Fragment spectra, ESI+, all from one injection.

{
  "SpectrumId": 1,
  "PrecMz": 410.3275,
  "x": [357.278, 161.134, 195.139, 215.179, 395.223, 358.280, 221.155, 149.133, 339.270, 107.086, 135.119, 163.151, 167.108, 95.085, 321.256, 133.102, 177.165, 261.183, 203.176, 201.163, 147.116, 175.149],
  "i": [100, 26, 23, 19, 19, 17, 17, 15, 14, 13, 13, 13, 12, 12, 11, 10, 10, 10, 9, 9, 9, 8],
  "annotation": ["C24H37O2+ (loss of 2 H2O + NH3)", "", "", "C16H23+ (loss of C8H21NO4)", "", "", "", "C11H17+", "", "C8H11+", "", "", "", "C7H11+", "C24H33+ (loss of H11NO4)", "C10H13+", "C13H21+", "", "", "C15H21+", "C11H15+", "C13H19+"]
}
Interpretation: Ion C24H44NO4+, likely [M+NH4]+ of C24H40O4; structure open. Class: Steroids and steroid derivatives. Estimated probability 0.71. Retention 357 s.
Ranked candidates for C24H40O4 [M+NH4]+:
Hyodeoxycholic acid, CC(CCC(=O)O)C1CCC2C3CC(O)C4CC(O)CCC4(C)C3CCC12C, p=0.05
Deoxycholic acid, CC(CCC(=O)O)C1CCC2C3CCC4CC(O)CCC4(C)C3CC(O)C12C, p=0.04
Isodeoxycholic acid, CC(CCC(=O)O)C1CCC2C3C(O)CC4CCCCC4(C)C3CC(O)C12C, p=0.03
none of these, p=0.88

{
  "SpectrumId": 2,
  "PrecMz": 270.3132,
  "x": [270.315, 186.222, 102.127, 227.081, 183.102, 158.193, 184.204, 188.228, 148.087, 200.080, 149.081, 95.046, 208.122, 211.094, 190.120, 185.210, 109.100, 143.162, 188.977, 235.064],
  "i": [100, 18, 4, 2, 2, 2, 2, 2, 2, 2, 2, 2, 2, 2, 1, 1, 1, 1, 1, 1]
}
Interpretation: Small ions: 102.127 C6H16N+. No confident formula. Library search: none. Retention 368 s.

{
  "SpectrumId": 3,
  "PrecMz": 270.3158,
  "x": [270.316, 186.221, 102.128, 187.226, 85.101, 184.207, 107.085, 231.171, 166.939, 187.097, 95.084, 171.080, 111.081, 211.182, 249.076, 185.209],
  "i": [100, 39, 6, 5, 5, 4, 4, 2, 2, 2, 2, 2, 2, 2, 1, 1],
  "annotation": ["C18H40N+ precursor", "C12H28N+ (loss of C6H12)", "C6H16N+ (loss of C12H24)", "", "C6H13+ (loss of C12H27N)", "", "", "", "", "", "", "", "", "", "", ""]
}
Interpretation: The ion is C18H40N+. This scan alone may not settle the call. Estimated probability 0.97. Retention 370 s.

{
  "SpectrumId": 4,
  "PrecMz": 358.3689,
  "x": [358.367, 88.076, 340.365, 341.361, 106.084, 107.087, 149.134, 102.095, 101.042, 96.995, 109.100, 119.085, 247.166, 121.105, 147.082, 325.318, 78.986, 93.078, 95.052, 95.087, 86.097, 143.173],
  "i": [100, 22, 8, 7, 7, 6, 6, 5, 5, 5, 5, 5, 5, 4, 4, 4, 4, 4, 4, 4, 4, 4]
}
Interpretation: Tentative composition C22H48NO2+. Retention 373 s.

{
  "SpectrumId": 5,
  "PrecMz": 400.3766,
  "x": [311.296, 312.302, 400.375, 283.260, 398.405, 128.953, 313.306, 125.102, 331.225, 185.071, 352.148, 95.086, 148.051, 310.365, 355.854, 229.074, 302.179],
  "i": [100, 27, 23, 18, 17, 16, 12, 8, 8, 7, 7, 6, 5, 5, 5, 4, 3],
  "annotation": ["C20H39O2+ (loss of C4H11NO)", "", "C24H50NO3+ precursor", "", "", "", "", "", "", "", "", "C7H11+", "", "", "", "", ""]
}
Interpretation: Tentative composition C24H50NO3+. This scan alone may not settle the call. Estimated probability 0.74. Retention 382 s.
Ranked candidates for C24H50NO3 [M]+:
2-hydroxyethyl-dimethyl-(2-octadecanoyloxyethyl)azanium, CCCCCCCCCCCCCCCCCC(=O)OCC[N+](C)(C)CCO, p=0.20
none of these, p=0.80

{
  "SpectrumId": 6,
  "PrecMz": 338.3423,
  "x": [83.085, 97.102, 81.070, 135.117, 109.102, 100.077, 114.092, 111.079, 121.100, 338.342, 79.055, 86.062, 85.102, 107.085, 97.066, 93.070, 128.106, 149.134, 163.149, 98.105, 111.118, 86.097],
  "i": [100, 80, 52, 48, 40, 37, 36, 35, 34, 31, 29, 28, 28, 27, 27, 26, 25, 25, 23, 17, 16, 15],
  "annotation": ["C6H11+", "C7H13+", "C6H9+", "C10H15+", "C8H13+", "", "C6H12NO+", "", "", "C22H44NO+ precursor", "", "", "", "C8H11+", "", "C7H9+", "", "", "C12H19+ (loss of C10H25NO)", "", "C8H15+", "C5H12N+"]
}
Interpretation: Ion C22H44NO+, likely [M+H]+ of C22H43NO; structure open. Class: Fatty Acyls. Estimated probability 0.94. Retention 387 s.

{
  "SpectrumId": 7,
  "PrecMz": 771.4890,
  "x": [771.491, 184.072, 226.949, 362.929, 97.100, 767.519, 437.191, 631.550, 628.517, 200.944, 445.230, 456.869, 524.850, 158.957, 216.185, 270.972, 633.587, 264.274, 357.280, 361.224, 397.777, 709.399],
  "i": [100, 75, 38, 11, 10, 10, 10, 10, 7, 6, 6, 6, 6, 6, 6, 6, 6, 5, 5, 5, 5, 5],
  "annotation": ["C40H72N2O10P+ precursor", "C9H12O4+•", "", "", "", "", "", "", "", "", "C17H38N2O9P+", "", "", "", "", "", "", "", "C24H37O2+", "", "", ""]
}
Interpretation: Tentatively the lipid PS 34:5 (C40H68NO10P, [M+NH4]+). This scan alone may not settle the call. Estimated probability 0.69. Retention 393 s.

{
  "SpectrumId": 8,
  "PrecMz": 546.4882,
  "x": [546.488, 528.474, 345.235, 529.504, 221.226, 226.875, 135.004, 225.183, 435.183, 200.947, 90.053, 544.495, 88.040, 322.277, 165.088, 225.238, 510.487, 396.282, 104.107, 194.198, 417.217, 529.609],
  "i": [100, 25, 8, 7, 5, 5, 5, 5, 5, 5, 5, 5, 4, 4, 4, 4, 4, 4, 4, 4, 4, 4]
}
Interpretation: Tentative composition C35H64NO3+. This scan alone may not settle the call. Retention 394 s.

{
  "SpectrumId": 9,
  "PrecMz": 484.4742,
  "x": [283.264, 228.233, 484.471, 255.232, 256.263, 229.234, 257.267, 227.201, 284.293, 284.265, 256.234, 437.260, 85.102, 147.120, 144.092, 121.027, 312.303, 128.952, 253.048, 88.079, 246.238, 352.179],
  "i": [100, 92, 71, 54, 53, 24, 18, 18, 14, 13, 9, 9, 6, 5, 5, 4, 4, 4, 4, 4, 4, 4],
  "annotation": ["C18H35O2+", "C14H30NO+", "C30H62NO3+ precursor", "C16H31O2+", "C16H34NO+", "", "", "C14H27O2+", "C18H38NO+", "", "", "", "C6H13+", "", "", "", "", "", "", "", "", ""]
}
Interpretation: The ion is C30H62NO3+. This scan alone may not settle the call. Estimated probability 0.90. Retention 397 s.

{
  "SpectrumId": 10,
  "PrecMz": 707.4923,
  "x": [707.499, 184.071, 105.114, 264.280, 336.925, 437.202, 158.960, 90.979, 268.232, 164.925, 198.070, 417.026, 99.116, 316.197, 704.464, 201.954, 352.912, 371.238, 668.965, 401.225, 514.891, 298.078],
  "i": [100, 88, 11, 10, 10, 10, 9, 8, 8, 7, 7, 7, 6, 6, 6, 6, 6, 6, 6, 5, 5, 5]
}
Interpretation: Small ions: 105.114 C3H13N4+, 99.116 C7H15+. No confident formula. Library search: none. Retention 398 s.

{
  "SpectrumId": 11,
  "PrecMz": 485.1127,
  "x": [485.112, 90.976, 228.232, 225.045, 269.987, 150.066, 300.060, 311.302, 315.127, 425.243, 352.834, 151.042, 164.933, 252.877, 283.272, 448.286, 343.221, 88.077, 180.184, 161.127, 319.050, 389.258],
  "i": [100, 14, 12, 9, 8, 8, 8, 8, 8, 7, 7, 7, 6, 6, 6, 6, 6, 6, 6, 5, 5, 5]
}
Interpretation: The ion is C23H21F3N2NaO3S+. This ion alone may not settle the call. Retention 408 s.

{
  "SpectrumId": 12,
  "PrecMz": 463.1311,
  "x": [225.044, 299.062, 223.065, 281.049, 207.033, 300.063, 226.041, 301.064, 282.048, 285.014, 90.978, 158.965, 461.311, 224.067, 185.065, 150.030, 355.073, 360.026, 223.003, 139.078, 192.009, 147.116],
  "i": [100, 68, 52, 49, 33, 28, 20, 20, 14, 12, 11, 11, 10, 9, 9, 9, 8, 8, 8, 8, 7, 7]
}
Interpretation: No confident formula. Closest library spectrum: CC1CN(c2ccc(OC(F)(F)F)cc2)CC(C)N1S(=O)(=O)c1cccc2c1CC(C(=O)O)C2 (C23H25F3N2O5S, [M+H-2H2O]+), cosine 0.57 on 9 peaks; too weak to name it. Retention 408 s.

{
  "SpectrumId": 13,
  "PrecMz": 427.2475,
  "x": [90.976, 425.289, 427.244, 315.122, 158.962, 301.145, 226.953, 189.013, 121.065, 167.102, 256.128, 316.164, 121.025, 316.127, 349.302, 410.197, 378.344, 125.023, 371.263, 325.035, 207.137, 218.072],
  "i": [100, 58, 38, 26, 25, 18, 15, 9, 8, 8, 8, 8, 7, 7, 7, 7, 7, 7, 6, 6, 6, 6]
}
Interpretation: Tentative composition C24H36NaO5+. This scan alone may not settle the call. Much of the strong signal is not assigned to this ion. Retention 416 s.

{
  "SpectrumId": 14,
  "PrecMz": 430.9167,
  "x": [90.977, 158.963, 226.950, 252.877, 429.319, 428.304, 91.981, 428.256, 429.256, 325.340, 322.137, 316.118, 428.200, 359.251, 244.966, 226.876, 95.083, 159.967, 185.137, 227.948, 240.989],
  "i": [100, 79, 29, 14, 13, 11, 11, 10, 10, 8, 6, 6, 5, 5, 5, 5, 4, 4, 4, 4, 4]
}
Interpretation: Reads as inorganic or metal-containing ion. Estimated probability 0.80. Retention 418 s.

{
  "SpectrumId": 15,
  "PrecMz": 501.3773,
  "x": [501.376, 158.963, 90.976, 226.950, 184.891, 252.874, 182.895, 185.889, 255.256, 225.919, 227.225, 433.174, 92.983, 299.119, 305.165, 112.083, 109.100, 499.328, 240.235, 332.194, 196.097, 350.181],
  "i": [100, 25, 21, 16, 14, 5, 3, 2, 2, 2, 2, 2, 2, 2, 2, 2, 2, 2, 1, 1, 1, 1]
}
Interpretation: Small ions: 109.100 C8H13+. No confident formula. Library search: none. Retention 419 s.

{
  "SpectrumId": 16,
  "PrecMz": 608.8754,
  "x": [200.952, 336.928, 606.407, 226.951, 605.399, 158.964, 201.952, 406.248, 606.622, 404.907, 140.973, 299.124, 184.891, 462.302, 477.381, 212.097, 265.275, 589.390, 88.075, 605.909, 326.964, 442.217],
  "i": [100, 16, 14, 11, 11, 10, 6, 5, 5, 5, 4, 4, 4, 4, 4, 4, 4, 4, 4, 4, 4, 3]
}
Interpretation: Reads as inorganic or metal-containing ion. Estimated probability 0.80. Retention 421 s.

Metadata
Mass spectrometer: maXis
Sample metadata: run type: medium control; medium: fecal culture medium with bile salts; method: polar C18 reverse phase, positive ESI, maXis Q-ToF; strain: Peptostreptococcus sp. CC14N; extract: methanol; time: 72 h anaerobic incubation
Dataset: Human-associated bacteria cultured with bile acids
